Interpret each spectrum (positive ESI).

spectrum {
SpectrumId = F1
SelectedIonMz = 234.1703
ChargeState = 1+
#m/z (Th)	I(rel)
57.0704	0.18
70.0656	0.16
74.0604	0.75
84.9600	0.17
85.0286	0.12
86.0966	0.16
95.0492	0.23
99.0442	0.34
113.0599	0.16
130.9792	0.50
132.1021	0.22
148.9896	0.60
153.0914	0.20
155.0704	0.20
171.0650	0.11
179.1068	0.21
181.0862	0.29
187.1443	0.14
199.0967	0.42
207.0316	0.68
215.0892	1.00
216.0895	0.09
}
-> Tentative composition C11H24NO4+. This scan alone may not settle the call. Some main peaks are unassigned, so the spectrum may be mixed. Retention 39 s.

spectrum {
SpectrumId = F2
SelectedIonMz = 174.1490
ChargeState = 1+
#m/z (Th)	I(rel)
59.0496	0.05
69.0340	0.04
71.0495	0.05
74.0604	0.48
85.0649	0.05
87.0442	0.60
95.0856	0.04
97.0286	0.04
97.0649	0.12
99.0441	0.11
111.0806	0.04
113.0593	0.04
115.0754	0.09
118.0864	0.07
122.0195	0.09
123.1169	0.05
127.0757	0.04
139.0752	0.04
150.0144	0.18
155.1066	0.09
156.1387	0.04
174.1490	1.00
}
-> Tentatively CC1(C)CC(O)CC(C)(C)N1O (C9H19NO2, [M+H]+). Retention 40 s.
Chance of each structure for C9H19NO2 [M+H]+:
  CC1(C)CC(O)CC(C)(C)N1O, p=54%
  3,3,7,7-tetramethyloxazepan-5-ol, CC1(C)CC(O)CC(C)(C)ON1, p=3%
  other, p=43%
Annotated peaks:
  59.0496 = C3H7O+
  69.0340 = C4H5O+
  71.0495 = C4H7O+
  74.0604 = C3H8NO+
  85.0649 = C5H9O+ (C4H11NO lost)
  87.0442 = C4H7O2+ (C5H13N lost)
  95.0856 = C7H11+ (C2H9NO2 lost)
  97.0649 = C6H9O+ (C3H11NO lost)
  111.0806 = C7H11O+ (C2H9NO lost)
  115.0754 = C6H11O2+ (C3H9N lost)
  118.0864 = C5H12NO2+ (C4H8 lost)
  156.1387 = C9H18NO+ (H2O lost)
  174.1490 = C9H20NO2+ precursor

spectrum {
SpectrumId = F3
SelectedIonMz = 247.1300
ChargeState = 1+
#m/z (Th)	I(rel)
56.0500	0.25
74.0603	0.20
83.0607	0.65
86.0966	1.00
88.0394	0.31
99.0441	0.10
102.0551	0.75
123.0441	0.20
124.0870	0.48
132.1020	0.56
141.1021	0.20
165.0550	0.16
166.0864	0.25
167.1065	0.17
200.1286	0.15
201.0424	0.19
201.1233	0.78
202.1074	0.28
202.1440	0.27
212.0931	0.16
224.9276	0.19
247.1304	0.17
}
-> Ion C10H19N2O5+, likely [M+H]+ of C10H18N2O5; structure open. This scan alone may not settle the call. Retention 40 s.
Chance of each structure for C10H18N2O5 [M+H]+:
  beta-Aspartylleucine, CC(C)CC(NC(=O)CC(N)C(=O)O)C(=O)O, p=31%
  other, p=69%
Annotated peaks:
  56.0500 = C3H6N+
  74.0603 = C3H8NO+
  83.0607 = C4H7N2+
  86.0966 = C5H12N+
  88.0394 = C3H6NO2+
  99.0441 = C5H7O2+
  102.0551 = C4H8NO2+
  123.0441 = C7H7O2+
  132.1020 = C6H14NO2+
  141.1021 = C7H13N2O+
  165.0550 = C9H9O3+ (CH10N2O2 lost)
  166.0864 = C9H12NO2+ (CH7NO3 lost)
  201.1233 = C9H17N2O3+ (CH2O2 lost)
  202.1074 = C9H16NO4+ (CH3NO lost)
  212.0931 = C10H14NO4+ (H2O + NH3 lost)
  247.1304 = C10H19N2O5+ precursor

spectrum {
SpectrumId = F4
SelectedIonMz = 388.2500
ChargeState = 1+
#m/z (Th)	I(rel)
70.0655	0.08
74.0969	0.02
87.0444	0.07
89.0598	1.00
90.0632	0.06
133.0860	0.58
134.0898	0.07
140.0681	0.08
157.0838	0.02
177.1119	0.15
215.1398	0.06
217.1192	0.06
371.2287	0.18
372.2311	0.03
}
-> Small ions: 89.0598 C4H9O2+, 87.0444 C4H7O2+, 70.0655 C4H8N+. Often a marker: 89.0598 (polyethylene glycol unit); isomers are possible. Retention 41 s.

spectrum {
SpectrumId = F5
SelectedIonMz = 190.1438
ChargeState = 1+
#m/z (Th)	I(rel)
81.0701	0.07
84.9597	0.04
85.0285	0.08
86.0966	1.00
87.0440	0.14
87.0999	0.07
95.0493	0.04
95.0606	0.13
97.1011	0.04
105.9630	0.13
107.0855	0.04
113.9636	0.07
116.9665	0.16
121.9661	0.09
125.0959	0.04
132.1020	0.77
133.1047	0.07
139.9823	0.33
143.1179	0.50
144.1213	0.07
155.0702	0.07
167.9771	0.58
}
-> Tentative composition C9H20NO3+. Retention 41 s.
Annotated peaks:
  81.0701 = C6H9+
  85.0285 = C4H5O2+
  86.0966 = C5H12N+
  87.0440 = C4H7O2+
  97.1011 = C7H13+ (C2H7NO3 lost)
  132.1020 = C6H14NO2+ (C3H6O lost)

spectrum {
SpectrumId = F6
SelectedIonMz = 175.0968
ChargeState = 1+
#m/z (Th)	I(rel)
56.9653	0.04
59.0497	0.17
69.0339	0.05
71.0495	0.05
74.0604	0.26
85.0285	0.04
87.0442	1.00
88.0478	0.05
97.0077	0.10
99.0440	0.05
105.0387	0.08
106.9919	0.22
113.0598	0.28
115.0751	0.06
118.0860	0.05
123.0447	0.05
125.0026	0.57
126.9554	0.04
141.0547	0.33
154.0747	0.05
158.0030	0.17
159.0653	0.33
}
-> Ion C8H15O4+, likely [M+H]+ of C8H14O4; structure open. Retention 43 s.
Annotated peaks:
  59.0497 = C3H7O+
  69.0339 = C4H5O+
  71.0495 = C4H7O+
  87.0442 = C4H7O2+ (C4H8O2 lost)
  99.0440 = C5H7O2+ (C3H8O2 lost)
  113.0598 = C6H9O2+ (C2H6O2 lost)
  115.0751 = C6H11O2+ (C2H4O2 lost)
  123.0447 = C7H7O2+ (CH8O2 lost)
  141.0547 = C7H9O3+ (CH6O lost)
  159.0653 = C7H11O4+ (CH4 lost)

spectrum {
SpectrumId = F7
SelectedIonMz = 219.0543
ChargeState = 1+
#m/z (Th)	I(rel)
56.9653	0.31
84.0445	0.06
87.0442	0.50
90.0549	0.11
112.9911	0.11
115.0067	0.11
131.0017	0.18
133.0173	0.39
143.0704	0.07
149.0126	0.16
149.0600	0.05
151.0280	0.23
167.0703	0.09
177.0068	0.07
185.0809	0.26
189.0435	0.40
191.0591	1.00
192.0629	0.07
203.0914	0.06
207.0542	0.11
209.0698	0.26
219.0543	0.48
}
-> Likely calcium adduct ion: CaC7H15O5+. This scan alone may not settle the call. Retention 43 s.

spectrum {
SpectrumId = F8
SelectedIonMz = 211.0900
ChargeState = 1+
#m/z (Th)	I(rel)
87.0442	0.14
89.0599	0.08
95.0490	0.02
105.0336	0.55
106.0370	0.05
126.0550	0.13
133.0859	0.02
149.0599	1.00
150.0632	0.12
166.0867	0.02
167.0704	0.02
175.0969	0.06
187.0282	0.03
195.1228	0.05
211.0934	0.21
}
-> Not annotated. Retention 44 s.

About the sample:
Source: Homo sapiens
MS platform: Q Exactive
Extract: ethanol-water (9:1)
Time: day 5
Method: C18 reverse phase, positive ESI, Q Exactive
Material: feces
